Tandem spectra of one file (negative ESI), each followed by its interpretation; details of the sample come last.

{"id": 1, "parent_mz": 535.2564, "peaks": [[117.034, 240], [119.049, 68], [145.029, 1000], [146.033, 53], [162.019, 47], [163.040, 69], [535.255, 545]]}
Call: No confident match or formula. Collision energy 27.5.

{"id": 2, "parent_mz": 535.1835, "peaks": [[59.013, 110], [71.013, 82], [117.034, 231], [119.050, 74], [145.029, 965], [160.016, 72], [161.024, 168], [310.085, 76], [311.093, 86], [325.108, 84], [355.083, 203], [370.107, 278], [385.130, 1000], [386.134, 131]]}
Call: Ranked ion formulas (unconfirmed): C27H27N4O8- (score 0.11, explains 90%). Collision energy 27.5.

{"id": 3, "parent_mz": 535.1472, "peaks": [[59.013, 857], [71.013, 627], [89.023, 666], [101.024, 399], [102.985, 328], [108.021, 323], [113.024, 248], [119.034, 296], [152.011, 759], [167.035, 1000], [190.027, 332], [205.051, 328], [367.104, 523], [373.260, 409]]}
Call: Ranked ion formulas (unconfirmed): C26H23N4O9- (score 0.16, explains 90%); C18H27N6O11S- (score 0.13, explains 95%). Fragments with one fitting formula: 108.021 C4H2N3O-. Collision energy 27.5.

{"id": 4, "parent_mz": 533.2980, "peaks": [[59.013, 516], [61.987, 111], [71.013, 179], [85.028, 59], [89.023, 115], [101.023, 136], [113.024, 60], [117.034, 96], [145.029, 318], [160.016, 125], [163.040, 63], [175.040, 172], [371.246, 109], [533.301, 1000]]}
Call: Neutral losses: C6H10O5 to 371.246. Collision energy 27.5.

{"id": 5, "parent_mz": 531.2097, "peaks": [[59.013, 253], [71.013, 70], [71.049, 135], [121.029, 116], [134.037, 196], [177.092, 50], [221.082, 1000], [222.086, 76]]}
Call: Ranked ion formulas (unconfirmed): C25H31N4O9- (score 0.11, explains 97%). Collision energy 27.5.

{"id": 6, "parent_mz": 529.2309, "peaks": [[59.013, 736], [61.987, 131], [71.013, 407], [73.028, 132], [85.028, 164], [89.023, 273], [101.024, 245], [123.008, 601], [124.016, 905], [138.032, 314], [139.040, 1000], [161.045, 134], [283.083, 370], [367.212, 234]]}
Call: Ranked ion formulas (unconfirmed): C26H33N4O8- (score 0.12, explains 93%). Collision energy 27.5.

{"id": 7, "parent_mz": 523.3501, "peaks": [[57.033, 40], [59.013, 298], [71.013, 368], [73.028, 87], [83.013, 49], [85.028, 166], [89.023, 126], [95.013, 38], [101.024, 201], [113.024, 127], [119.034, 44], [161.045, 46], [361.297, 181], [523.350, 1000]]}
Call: Ranked ion formulas (unconfirmed): C27H47N4O6- (score 0.18, explains 95%). Neutral losses: C6H10O5 to 361.297. Collision energy 27.5.

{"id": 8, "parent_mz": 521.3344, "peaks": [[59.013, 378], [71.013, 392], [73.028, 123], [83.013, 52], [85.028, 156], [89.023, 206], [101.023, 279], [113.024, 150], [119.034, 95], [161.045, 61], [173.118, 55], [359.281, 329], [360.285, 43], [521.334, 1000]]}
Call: Ranked ion formulas (unconfirmed): C27H45N4O6- (score 0.16, explains 94%). Neutral losses: C6H10O5 to 359.281. Collision energy 27.5.

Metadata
Organism listed for the study: Macadamia ternifolia
Instrument: Q Exactive
Data set: Reference metabolome of Macadamia ternifolia, several tissues, redundant spectra removed
